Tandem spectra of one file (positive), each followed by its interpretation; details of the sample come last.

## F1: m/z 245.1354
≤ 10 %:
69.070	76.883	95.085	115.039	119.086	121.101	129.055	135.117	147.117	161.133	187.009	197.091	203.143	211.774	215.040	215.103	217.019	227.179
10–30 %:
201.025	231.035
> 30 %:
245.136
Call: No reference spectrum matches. No confident formula. Low-mass fragments fit 135.117 C10H15+, 121.101 C9H13+, 95.085 C7H11+. Eluted at 19.9 min.

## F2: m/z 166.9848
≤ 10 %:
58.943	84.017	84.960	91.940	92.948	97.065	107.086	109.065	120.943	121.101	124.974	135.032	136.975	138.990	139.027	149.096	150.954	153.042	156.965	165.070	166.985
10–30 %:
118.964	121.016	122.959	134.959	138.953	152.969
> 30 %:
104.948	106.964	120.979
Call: Reads as inorganic or metal-containing ion. Confidence 0.80. Eluted at 19.9 min.

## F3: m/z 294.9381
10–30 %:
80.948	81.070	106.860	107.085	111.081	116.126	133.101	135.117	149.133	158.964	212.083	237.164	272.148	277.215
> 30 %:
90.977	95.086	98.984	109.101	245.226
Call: Probably not a sample metabolite as such: salt cluster ion, C4O4F6Na3+. This scan alone may not settle the call. Confidence 0.89. Eluted at 19.9 min.

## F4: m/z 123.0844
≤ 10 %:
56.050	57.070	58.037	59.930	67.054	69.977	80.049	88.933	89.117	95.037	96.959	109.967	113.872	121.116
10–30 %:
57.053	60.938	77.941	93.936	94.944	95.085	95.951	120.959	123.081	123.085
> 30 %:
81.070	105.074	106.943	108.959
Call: Reads as inorganic or metal-containing ion. This scan alone may not settle the call. Confidence 0.78. Eluted at 19.9 min.

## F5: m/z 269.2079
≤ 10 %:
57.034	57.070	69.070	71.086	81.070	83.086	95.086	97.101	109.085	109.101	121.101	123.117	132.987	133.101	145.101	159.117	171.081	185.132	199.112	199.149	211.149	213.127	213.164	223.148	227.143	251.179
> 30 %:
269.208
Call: Ion formula C14H30NaO3+; adduct and structure open. This ion alone may not settle the call. Eluted at 19.9 min.

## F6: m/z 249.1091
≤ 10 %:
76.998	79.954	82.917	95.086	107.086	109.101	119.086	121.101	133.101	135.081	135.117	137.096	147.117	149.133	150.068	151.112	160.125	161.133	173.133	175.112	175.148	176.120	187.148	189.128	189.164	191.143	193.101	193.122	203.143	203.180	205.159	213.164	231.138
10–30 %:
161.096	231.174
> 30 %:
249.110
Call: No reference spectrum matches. No confident formula. Low-mass fragments fit 147.117 C11H15+, 133.101 C10H13+, 119.086 C9H11+, 109.101 C8H13+, 95.086 C7H11+. Eluted at 19.9 min.

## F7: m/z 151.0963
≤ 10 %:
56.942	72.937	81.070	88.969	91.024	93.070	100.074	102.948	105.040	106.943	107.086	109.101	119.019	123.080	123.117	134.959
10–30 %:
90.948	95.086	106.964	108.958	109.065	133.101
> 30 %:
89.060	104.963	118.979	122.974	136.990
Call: Likely formula C6H14O4 ([M+H]+, ion C6H15O4+). Some main peaks are unassigned, so the spectrum may be mixed. Eluted at 19.9 min.

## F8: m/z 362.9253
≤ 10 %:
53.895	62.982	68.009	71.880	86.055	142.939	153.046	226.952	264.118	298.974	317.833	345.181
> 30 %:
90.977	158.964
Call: Probably not a sample metabolite as such: salt cluster ion, C5H5O10Na6+. Confidence 0.94. Eluted at 19.9 min.

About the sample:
Instrument: Q Exactive HF
Preparation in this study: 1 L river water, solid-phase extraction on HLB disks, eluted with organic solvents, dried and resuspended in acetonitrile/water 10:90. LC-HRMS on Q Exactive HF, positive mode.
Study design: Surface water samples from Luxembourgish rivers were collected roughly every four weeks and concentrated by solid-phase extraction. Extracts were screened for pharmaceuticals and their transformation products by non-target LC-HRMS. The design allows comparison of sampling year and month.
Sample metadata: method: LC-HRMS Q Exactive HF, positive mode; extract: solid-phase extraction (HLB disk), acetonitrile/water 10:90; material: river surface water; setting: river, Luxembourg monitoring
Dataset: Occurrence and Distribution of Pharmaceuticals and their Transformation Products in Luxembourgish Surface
